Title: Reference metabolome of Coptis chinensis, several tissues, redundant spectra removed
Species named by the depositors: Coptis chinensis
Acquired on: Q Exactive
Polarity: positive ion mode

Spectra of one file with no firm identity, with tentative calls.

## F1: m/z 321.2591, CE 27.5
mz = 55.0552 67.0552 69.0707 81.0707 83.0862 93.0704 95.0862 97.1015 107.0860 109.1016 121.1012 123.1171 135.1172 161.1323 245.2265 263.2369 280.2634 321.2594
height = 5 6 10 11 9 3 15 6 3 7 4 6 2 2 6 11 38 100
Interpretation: Low-mass fragments fit 135.1172 C10H15+, 123.1171 C9H15+, 121.1012 C9H13+, 109.1016 C8H13+, 107.0860 C8H11+, 97.1015 C7H13+, 95.0862 C7H11+, 93.0704 C7H9+, 83.0862 C6H11+. No formula scored well. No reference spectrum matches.

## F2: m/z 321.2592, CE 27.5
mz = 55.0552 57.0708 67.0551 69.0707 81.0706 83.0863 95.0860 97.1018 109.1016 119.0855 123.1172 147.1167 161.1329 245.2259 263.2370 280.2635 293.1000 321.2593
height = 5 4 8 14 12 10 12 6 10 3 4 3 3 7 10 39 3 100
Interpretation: Low-mass fragments fit 161.1329 C12H17+, 147.1167 C11H15+, 123.1172 C9H15+, 119.0855 C9H11+, 109.1016 C8H13+, 97.1018 C7H13+, 95.0860 C7H11+, 83.0863 C6H11+, 81.0706 C6H9+. No formula scored well. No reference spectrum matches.

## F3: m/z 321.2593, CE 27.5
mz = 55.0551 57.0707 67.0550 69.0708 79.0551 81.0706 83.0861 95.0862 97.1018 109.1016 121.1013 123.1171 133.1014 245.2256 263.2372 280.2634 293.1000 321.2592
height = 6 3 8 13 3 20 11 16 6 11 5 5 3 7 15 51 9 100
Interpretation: Low-mass fragments fit 133.1014 C10H13+, 123.1171 C9H15+, 121.1013 C9H13+, 109.1016 C8H13+, 97.1018 C7H13+, 95.0862 C7H11+, 83.0861 C6H11+, 81.0706 C6H9+, 67.0550 C5H7+. No formula scored well. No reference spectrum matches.

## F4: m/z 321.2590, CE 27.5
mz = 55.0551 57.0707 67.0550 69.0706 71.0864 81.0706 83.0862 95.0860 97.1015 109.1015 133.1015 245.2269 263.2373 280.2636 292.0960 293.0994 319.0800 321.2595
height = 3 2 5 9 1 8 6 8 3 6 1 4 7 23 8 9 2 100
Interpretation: Low-mass fragments fit 133.1015 C10H13+, 109.1015 C8H13+, 97.1015 C7H13+, 95.0860 C7H11+, 83.0862 C6H11+, 81.0706 C6H9+, 69.0706 C5H9+, 67.0550 C5H7+. No formula scored well. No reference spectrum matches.

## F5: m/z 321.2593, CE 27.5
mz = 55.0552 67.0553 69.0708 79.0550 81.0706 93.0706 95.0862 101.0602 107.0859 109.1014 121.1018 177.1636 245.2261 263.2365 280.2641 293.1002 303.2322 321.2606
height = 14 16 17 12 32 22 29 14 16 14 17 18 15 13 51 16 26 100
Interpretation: Low-mass fragments fit 121.1018 C9H13+, 109.1014 C8H13+, 107.0859 C8H11+, 101.0602 C5H9O2+, 95.0862 C7H11+, 93.0706 C7H9+. No formula scored well. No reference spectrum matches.

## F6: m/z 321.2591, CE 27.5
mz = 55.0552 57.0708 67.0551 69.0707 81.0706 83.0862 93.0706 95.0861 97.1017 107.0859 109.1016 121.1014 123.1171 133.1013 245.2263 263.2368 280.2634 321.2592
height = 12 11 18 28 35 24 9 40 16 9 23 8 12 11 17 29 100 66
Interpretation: Low-mass fragments fit 133.1013 C10H13+, 123.1171 C9H15+, 121.1014 C9H13+, 109.1016 C8H13+, 107.0859 C8H11+, 97.1017 C7H13+, 95.0861 C7H11+, 93.0706 C7H9+, 83.0862 C6H11+, 81.0706 C6H9+. No formula scored well. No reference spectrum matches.

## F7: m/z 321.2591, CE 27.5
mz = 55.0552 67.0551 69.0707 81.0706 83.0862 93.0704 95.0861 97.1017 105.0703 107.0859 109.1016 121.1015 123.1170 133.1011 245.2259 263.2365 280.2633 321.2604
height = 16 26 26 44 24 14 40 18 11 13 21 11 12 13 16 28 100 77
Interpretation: Low-mass fragments fit 133.1011 C10H13+, 123.1170 C9H15+, 121.1015 C9H13+, 109.1016 C8H13+, 107.0859 C8H11+, 105.0703 C8H9+, 97.1017 C7H13+, 95.0861 C7H11+, 93.0704 C7H9+, 83.0862 C6H11+, 81.0706 C6H9+. No formula scored well. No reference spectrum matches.

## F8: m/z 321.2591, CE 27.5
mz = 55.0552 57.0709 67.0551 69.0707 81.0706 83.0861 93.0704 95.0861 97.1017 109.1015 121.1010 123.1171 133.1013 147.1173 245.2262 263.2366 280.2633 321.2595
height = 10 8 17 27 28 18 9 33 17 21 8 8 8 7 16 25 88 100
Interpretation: Low-mass fragments fit 147.1173 C11H15+, 133.1013 C10H13+, 123.1171 C9H15+, 121.1010 C9H13+, 109.1015 C8H13+, 97.1017 C7H13+, 95.0861 C7H11+, 93.0704 C7H9+, 83.0861 C6H11+, 81.0706 C6H9+. No formula scored well. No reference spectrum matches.

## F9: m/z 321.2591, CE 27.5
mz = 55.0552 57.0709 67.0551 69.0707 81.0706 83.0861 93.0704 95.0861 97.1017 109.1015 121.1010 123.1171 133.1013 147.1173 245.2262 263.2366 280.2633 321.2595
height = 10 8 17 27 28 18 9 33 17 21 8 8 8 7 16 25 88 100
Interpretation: Low-mass fragments fit 147.1173 C11H15+, 133.1013 C10H13+, 123.1171 C9H15+, 121.1010 C9H13+, 109.1015 C8H13+, 97.1017 C7H13+, 95.0861 C7H11+, 93.0704 C7H9+, 83.0861 C6H11+, 81.0706 C6H9+. No formula scored well. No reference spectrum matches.

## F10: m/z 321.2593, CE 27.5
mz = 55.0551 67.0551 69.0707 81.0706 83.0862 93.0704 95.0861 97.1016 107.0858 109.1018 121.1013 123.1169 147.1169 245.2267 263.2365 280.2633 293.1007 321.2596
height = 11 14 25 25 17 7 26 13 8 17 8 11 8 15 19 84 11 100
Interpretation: Low-mass fragments fit 147.1169 C11H15+, 123.1169 C9H15+, 121.1013 C9H13+, 109.1018 C8H13+, 107.0858 C8H11+, 97.1016 C7H13+, 95.0861 C7H11+, 93.0704 C7H9+, 83.0862 C6H11+, 81.0706 C6H9+. No formula scored well. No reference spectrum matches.

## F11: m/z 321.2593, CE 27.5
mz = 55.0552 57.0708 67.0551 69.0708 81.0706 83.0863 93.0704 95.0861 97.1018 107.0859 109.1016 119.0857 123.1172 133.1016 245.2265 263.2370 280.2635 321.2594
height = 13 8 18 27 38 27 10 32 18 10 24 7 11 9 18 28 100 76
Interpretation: Low-mass fragments fit 133.1016 C10H13+, 123.1172 C9H15+, 119.0857 C9H11+, 109.1016 C8H13+, 107.0859 C8H11+, 97.1018 C7H13+, 95.0861 C7H11+, 93.0704 C7H9+, 81.0706 C6H9+. No formula scored well. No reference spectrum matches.

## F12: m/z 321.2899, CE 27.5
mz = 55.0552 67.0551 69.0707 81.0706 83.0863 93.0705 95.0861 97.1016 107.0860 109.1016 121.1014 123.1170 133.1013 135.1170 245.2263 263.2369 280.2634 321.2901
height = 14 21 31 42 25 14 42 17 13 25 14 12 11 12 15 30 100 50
assignment = [C4H7+] [C5H7+] [C5H9+] [C6H9+] [C6H11+] [C7H9+] [C7H11+] [C7H13+] [C8H11+] [C8H13+] [C9H13+] [C9H15+ loss of C11H22N2O] [C10H13+ loss of C10H24N2O] [C10H15+ loss of C10H22N2O] [C18H29+ loss of C2H8N2O] [C18H31O+ loss of C2H6N2] [C18H34NO+ loss of C2H3N] [precursor]
Interpretation: Best ion formula, uncertain: C20H37N2O+.

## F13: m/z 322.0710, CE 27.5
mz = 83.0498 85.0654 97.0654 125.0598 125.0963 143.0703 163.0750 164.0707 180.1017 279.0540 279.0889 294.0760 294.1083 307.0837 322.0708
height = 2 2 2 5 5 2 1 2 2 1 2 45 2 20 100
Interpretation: Losses from the precursor: CO to 294.0760. Low-mass fragments fit 125.0598 C7H9O2+. No formula scored well. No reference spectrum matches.

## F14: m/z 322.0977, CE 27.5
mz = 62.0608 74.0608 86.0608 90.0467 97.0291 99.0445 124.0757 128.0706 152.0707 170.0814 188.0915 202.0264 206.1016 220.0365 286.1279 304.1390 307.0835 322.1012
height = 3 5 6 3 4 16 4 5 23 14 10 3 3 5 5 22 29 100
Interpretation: Low-mass fragments fit 99.0445 C5H7O2+, 97.0291 C5H5O2+, 86.0608 C4H8NO+. No formula scored well. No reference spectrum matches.

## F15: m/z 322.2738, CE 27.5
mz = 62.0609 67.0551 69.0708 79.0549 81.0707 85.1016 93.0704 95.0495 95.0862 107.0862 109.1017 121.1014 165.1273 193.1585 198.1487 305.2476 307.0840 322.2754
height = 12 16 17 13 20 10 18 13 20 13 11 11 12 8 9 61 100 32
assignment = [C2H8NO+] [C5H7+] [C5H9+] [C6H7+] [C6H9+] [C6H13+] [C7H9+] [C6H7O+] [C7H11+] [C8H11+] [C8H13+] [C9H13+] [C11H17O+ loss of C9H19NO] [C13H21O+ loss of C7H15NO] [C11H20NO2+ loss of C9H16] [C20H33O2+ loss of NH3] - [precursor]
Interpretation: C20H36NO2+; most likely C20H35NO2 as [M+H]+. No structure assigned.

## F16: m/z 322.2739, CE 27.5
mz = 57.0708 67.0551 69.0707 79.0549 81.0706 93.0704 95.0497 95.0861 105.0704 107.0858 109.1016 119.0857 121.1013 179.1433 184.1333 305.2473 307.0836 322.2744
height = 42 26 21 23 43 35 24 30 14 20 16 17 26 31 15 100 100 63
assignment = [C4H9+] [C5H7+] [C5H9+] [C6H7+] [C6H9+] [C7H9+] [C6H7O+] [C7H11+] [C8H9+] [C8H11+] [C8H13+] [C9H11+] [C9H13+] [C12H19O+ loss of C8H17NO] [C10H18NO2+ loss of C10H18] [C20H33O2+ loss of NH3] - [precursor]
Interpretation: C20H36NO2+; most likely C20H35NO2 as [M+H]+. No structure assigned.

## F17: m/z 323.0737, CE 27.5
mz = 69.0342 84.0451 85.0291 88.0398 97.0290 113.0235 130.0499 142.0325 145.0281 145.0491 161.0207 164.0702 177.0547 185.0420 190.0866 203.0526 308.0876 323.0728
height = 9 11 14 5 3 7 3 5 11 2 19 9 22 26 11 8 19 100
assignment = [C4H5O+] - [C4H5O2+] - [C5H5O2+] [C5H5O3+] - - [C9H5O2+ loss of C4H11NaO6] [C6H9O4+ loss of C7H7NaO4] [C7H6NaO3+ loss of C6H10O5] - [C10H9O3+ loss of C3H7NaO5] [C6H10NaO5+ loss of C7H6O3] - [C6H12NaO6+ loss of C7H4O2] - [precursor]
Interpretation: C13H16NaO8+; most likely C13H16O8 as [M+Na]+. No structure assigned.
Ranked candidates for C13H16O8 [M+Na]+: Benzoic acid + 1O, O-Hex, O=C(O)c1ccccc1OC1OC(CO)C(O)C(O)C1O (0.14); glucosyl salicylate, O=C(OC1OC(CO)C(O)C(O)C1O)c1ccccc1O (0.09); 1-(4-Hydroxybenzoyl)glucose, O=C(OC1OC(CO)C(O)C(O)C1O)c1ccc(O)cc1 (0.09); O=C(O)c1cccc(OC2OC(CO)C(O)C(O)C2O)c1 (0.05); none of these (0.63)

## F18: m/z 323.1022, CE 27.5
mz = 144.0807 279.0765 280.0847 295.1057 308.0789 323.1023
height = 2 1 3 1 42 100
assignment = [C10H10N+ loss of C8H5NO4] - - - [C17H12N2O4+•] [precursor]
Interpretation: C18H15N2O4+; most likely C18H14N2O4 as [M+H]+. No structure assigned.
Ranked candidates for C18H14N2O4 [M+H]+: Hadranthine a, COc1ccc2c(OC)c3c4c(ccnc4c2c1)C(=O)C(=O)N3C (0.13); COc1ccc2c(c1)c(OC)c1c3c(ccnc32)C(=O)C(=O)N1C (0.09); COc1ccc2[nH]c3c(c2c1)C(=O)c1c(c(C)cc(=O)n1C)C3=O (0.03); COc1ccc2[nH]c3c(=O)[nH]c4ccc(OC)cc4c3c(=O)c2c1 (0.03); none of these (0.72)

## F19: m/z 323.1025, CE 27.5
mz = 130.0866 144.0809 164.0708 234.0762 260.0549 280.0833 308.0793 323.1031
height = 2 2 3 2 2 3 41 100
assignment = - [C10H10N+ loss of C8H5NO4] [C9H10NO2+ loss of C9H5NO2] [C12H12NO4+ loss of C6H3N] - - [C17H12N2O4+•] [precursor]
Interpretation: C18H15N2O4+; most likely C18H14N2O4 as [M+H]+. No structure assigned.
Ranked candidates for C18H14N2O4 [M+H]+: Hadranthine a, COc1ccc2c(OC)c3c4c(ccnc4c2c1)C(=O)C(=O)N3C (0.13); COc1ccc2c(c1)c(OC)c1c3c(ccnc32)C(=O)C(=O)N1C (0.09); COc1ccc2[nH]c3c(c2c1)C(=O)c1c(c(C)cc(=O)n1C)C3=O (0.03); COc1ccc2[nH]c3c(=O)[nH]c4ccc(OC)cc4c3c(=O)c2c1 (0.03); none of these (0.72)

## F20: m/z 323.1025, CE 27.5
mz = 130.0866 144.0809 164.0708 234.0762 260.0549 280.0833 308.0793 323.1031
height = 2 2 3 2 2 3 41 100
assignment = - [C10H10N+ loss of C8H5NO4] [C9H10NO2+ loss of C9H5NO2] [C12H12NO4+ loss of C6H3N] - - [C17H12N2O4+•] [precursor]
Interpretation: C18H15N2O4+; most likely C18H14N2O4 as [M+H]+. No structure assigned.
Ranked candidates for C18H14N2O4 [M+H]+: Hadranthine a, COc1ccc2c(OC)c3c4c(ccnc4c2c1)C(=O)C(=O)N3C (0.13); COc1ccc2c(c1)c(OC)c1c3c(ccnc32)C(=O)C(=O)N1C (0.09); COc1ccc2[nH]c3c(c2c1)C(=O)c1c(c(C)cc(=O)n1C)C3=O (0.03); COc1ccc2[nH]c3c(=O)[nH]c4ccc(OC)cc4c3c(=O)c2c1 (0.03); none of these (0.72)

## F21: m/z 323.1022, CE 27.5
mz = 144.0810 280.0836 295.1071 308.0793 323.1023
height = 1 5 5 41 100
assignment = - [C16H12N2O3+•] [C17H15N2O3+ loss of CO] [C17H12N2O4+•] [precursor]
Interpretation: C18H15N2O4+; most likely C18H14N2O4 as [M+H]+. No structure assigned.
Ranked candidates for C18H14N2O4 [M+H]+: Hadranthine a, COc1ccc2c(OC)c3c4c(ccnc4c2c1)C(=O)C(=O)N3C (0.13); COc1ccc2c(c1)c(OC)c1c3c(ccnc32)C(=O)C(=O)N1C (0.09); COc1ccc2[nH]c3c(c2c1)C(=O)c1c(c(C)cc(=O)n1C)C3=O (0.03); COc1ccc2[nH]c3c(=O)[nH]c4ccc(OC)cc4c3c(=O)c2c1 (0.03); none of these (0.72)

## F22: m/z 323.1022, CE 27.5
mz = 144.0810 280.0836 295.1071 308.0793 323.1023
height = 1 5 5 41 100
assignment = - [C16H12N2O3+•] [C17H15N2O3+ loss of CO] [C17H12N2O4+•] [precursor]
Interpretation: C18H15N2O4+; most likely C18H14N2O4 as [M+H]+. No structure assigned.
Ranked candidates for C18H14N2O4 [M+H]+: Hadranthine a, COc1ccc2c(OC)c3c4c(ccnc4c2c1)C(=O)C(=O)N3C (0.13); COc1ccc2c(c1)c(OC)c1c3c(ccnc32)C(=O)C(=O)N1C (0.09); COc1ccc2[nH]c3c(c2c1)C(=O)c1c(c(C)cc(=O)n1C)C3=O (0.03); COc1ccc2[nH]c3c(=O)[nH]c4ccc(OC)cc4c3c(=O)c2c1 (0.03); none of these (0.72)

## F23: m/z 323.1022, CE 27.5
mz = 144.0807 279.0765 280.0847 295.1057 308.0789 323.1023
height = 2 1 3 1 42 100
assignment = [C10H10N+ loss of C8H5NO4] - - - [C17H12N2O4+•] [precursor]
Interpretation: C18H15N2O4+; most likely C18H14N2O4 as [M+H]+. No structure assigned.
Ranked candidates for C18H14N2O4 [M+H]+: Hadranthine a, COc1ccc2c(OC)c3c4c(ccnc4c2c1)C(=O)C(=O)N3C (0.13); COc1ccc2c(c1)c(OC)c1c3c(ccnc32)C(=O)C(=O)N1C (0.09); COc1ccc2[nH]c3c(c2c1)C(=O)c1c(c(C)cc(=O)n1C)C3=O (0.03); COc1ccc2[nH]c3c(=O)[nH]c4ccc(OC)cc4c3c(=O)c2c1 (0.03); none of these (0.72)

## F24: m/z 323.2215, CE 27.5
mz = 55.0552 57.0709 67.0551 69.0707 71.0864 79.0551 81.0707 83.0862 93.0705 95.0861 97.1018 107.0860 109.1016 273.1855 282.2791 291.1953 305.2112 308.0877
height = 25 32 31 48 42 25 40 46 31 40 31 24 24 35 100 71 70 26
assignment = [C4H7+] [C4H9+] [C5H7+] [C5H9+] [C5H11+] [C6H7+] [C6H9+] [C6H11+] [C7H9+] [C7H11+] [C7H13+] [C8H11+] [C8H13+] [C18H25O2+ loss of CH6O2] - [C18H27O3+ loss of CH4O] [C19H29O3+ loss of H2O] -
Interpretation: Composition C19H31O4+; not identified further.

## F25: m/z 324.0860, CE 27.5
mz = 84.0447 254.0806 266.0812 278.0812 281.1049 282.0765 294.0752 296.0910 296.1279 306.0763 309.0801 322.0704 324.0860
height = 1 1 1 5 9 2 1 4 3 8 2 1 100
assignment = [C4H6NO+] [C15H12NO3+ loss of C3H2O2] [C16H12NO3+ loss of C2H2O2] [C17H12NO3+ loss of CH2O2] - [C16H12NO4+ loss of C2H2O] [C17H12NO4+ loss of CH2O] [C17H14NO4+ loss of CO] - [C18H12NO4+ loss of H2O] - - [precursor]
Interpretation: Composition C18H14NO5+; not identified further.
